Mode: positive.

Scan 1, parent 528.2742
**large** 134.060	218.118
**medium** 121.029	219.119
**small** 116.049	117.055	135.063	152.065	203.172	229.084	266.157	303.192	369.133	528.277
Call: Small ions: 116.049 C8H6N+. Formula candidates: C25H42N3O7S+ (89% of fragment height). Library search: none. It comes off at 564 s.

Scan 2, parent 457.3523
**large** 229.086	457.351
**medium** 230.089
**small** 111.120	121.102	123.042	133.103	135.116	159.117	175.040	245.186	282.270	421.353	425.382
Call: Tentative composition C24H50NaO6+. This ion alone may not settle the call. It comes off at 568 s.

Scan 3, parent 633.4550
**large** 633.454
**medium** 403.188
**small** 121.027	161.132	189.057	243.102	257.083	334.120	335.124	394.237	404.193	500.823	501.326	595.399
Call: Small ions: 161.132 C12H17+. No formula scored well. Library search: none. It comes off at 561 s.

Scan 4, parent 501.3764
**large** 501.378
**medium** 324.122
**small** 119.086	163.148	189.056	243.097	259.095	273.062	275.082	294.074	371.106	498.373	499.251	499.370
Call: Tentative composition C26H54NaO7+. This ion alone may not settle the call. It comes off at 566 s.

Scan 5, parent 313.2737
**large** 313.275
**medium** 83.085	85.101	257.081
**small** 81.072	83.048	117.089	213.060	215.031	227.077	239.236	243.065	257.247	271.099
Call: Tentative composition C19H37O3+. It comes off at 543 s.

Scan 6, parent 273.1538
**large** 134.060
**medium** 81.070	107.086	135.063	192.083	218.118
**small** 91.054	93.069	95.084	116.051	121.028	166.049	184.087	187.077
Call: Small ions: 107.086 C8H11+, 81.070 C6H9+. No formula scored well. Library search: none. It comes off at 573 s.

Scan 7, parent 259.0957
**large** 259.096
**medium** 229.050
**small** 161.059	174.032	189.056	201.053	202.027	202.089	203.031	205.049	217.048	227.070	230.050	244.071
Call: Tentative composition C15H15O4+. May be an in-source fragment. It comes off at 553 s.
Peaks:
  161.059 = C10H9O2+ (C5H6O2 lost)
  205.049 = C11H9O4+ (C4H6 lost)
  217.048 = C12H9O4+ (C3H6 lost)
  227.070 = C14H11O3+ (CH4O lost)
  229.050 = C13H9O4+ (C2H6 lost)
  259.096 = precursor

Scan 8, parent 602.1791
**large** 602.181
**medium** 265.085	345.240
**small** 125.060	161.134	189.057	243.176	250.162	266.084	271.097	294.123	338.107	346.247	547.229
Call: Tentative composition C34H29NNaO8+. This ion alone may not settle the call. It comes off at 543 s.

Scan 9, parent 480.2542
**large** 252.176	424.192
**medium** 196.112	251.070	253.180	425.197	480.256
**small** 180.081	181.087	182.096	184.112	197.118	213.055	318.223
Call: Losses from the precursor: C4H8 to 424.192. Formula candidates: C32H34NO3+ (91% of fragment height). Top candidate: [M+H]+ of C32H33NO3. Assuming C32H34NO3+: peaks explained: 424.192 C28H26NO3+, 318.223 C23H28N+, 252.176 C18H22N+, 251.070 C16H11O3+, 213.055 C13H9O3+, 196.112 C14H14N+, 184.112 C13H14N+, 180.081 C13H10N+. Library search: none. It comes off at 569 s.

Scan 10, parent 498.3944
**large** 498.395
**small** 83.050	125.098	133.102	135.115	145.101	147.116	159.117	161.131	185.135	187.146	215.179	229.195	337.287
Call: Tentative composition C32H52NO3+. It comes off at 562 s.

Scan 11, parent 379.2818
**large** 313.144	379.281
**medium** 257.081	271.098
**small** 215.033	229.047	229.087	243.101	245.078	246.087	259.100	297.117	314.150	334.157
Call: Tentative composition C21H40NaO4+. This ion alone may not settle the call. Much of the strong signal is not assigned to this ion. It comes off at 566 s.

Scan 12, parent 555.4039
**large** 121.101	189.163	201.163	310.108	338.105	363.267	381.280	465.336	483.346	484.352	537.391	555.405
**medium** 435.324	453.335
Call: Likely formula C35H58O7 ([M+H-2H2O]+, ion C35H55O5+). It comes off at 559 s.
Peaks:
  121.101 = C9H13+
  189.163 = C14H21+
  201.163 = C15H21+
  363.267 = C26H35O+ (C9H20O4 lost)
  381.280 = C26H37O2+ (C9H18O3 lost)
  435.324 = C30H43O2+ (C5H12O3 lost)
  453.335 = C30H45O3+ (C5H10O2 lost)
  465.336 = C31H45O3+ (C4H10O2 lost)
  483.346 = C31H47O4+ (C4H8O lost)
  484.352 = C31H48O4+•
  537.391 = C35H53O4+ (H2O lost)
  555.405 = precursor

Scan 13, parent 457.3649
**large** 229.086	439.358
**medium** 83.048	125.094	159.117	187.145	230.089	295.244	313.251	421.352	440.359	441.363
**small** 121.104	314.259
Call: Composition C30H49O3+; not identified further. A better scan would help confirm this. It comes off at 566 s.

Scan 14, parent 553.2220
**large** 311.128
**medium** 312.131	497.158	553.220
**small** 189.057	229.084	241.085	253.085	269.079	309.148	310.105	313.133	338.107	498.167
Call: Losses from the precursor: C4H8 to 497.158. Formula candidates: C26H37N2O9S+ (94% of fragment height). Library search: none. It comes off at 573 s.

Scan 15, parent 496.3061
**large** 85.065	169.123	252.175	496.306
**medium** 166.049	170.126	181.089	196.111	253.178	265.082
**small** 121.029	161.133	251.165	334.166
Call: Small ions: 169.123 C10H17O2+, 161.133 C12H17+. No formula scored well. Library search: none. It comes off at 545 s.

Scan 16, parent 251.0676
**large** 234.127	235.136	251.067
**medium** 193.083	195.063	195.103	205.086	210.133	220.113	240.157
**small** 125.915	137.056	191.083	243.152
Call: Tentative composition C14H12NaO3+. May be an in-source fragment. It comes off at 574 s.

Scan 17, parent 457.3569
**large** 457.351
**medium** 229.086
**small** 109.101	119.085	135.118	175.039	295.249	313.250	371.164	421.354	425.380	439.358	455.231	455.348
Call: Small ions: 119.085 C9H11+, 109.101 C8H13+. No formula scored well. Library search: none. It comes off at 567 s.

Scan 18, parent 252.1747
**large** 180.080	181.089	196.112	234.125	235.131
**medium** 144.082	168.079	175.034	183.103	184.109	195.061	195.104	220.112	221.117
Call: Losses from the precursor: C4H8 to 196.112. No formula scored well. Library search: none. It comes off at 560 s.

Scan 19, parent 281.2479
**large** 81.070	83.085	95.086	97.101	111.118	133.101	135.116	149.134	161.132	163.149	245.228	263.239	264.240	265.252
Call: Likely formula C18H32O2 ([M+H]+, ion C18H33O2+). Class: Fatty Acyls. It comes off at 566 s.
Peaks:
  81.070 = C6H9+
  83.085 = C6H11+ (C12H22O2 lost)
  95.086 = C7H11+ (C11H22O2 lost)
  97.101 = C7H13+ (C11H20O2 lost)
  133.101 = C10H13+ (C8H20O2 lost)
  135.116 = C10H15+ (C8H18O2 lost)
  163.149 = C12H19+ (C6H14O2 lost)

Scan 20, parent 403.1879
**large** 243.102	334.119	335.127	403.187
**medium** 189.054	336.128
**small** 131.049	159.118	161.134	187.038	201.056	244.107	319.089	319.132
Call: Likely formula C24H28O4 ([M+Na]+, ion C24H28NaO4+). It comes off at 557 s.
Candidates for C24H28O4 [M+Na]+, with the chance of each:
  Ponfolin, C=CC(C)(C)Oc1c2c(c(C(C)(C)C=C)c3oc(=O)ccc13)OC(C)(C)C=C2: 0.25
  Clausarin, C=CC(C)(C)c1cc2c(O)c3c(c(C(C)(C)C=C)c2oc1=O)OC(C)(C)C=C3: 0.04
  not listed: 0.71
Peaks:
  131.049 = C9H7O+
  187.038 = C11H7O3+
  189.054 = C11H9O3+
  201.056 = C12H9O3+
  243.102 = C15H15O3+ (C9H13NaO lost)
  334.119 = C19H19NaO4+•
  403.187 = precursor

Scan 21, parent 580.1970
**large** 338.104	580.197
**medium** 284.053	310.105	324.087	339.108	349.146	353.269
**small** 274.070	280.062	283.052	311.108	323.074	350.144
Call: Likely formula C34H29NO8 ([M+H]+, ion C34H30NO8+). It comes off at 546 s.
Peaks:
  274.070 = C14H12NO5+
  284.053 = C12H12O8+•
  310.105 = C18H16NO4+
  323.074 = C15H15O8+
  324.087 = C18H14NO5+
  338.104 = C19H16NO5+
  349.146 = C25H19NO+•
  580.197 = precursor

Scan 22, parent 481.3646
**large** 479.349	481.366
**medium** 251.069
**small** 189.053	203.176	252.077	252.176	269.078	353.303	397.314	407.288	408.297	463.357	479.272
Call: Formula candidates: C30H50NaO3+ (66% of fragment height). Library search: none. It comes off at 576 s.

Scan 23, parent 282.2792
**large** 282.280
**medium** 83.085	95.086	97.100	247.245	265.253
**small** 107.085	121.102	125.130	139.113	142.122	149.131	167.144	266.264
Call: Composition C18H36NO+; not identified further. It comes off at 559 s.

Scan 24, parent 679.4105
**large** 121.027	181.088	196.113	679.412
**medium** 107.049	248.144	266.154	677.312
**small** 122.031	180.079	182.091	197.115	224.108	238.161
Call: No formula scored well. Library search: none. It comes off at 565 s.

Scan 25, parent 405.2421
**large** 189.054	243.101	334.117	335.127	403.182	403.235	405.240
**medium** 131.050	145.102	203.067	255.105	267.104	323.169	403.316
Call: Small ions: 145.102 C11H13+. No formula scored well. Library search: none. It comes off at 574 s.

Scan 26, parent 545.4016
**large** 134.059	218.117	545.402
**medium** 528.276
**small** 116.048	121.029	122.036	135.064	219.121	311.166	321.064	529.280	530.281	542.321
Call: Tentative composition C28H58NaO8+. This ion alone may not settle the call. Much of the strong signal is not assigned to this ion. It comes off at 564 s.

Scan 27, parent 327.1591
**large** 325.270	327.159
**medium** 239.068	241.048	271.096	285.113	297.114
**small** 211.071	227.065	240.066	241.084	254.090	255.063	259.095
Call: Composition C20H23O4+; not identified further. A better scan would help confirm this. It comes off at 575 s.

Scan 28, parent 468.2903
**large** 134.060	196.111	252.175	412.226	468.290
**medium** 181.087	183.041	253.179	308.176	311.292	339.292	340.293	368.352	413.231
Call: Losses from the precursor: C4H8 to 412.226. No formula scored well. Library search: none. It comes off at 544 s.

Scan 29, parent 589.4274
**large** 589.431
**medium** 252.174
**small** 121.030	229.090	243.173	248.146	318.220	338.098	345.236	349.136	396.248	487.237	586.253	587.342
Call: Tentative composition C30H62NaO9+. This ion alone may not settle the call. It comes off at 564 s.

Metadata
Organism: Citrus sinensis
Mass spectrometer: maXis 4G
Preparation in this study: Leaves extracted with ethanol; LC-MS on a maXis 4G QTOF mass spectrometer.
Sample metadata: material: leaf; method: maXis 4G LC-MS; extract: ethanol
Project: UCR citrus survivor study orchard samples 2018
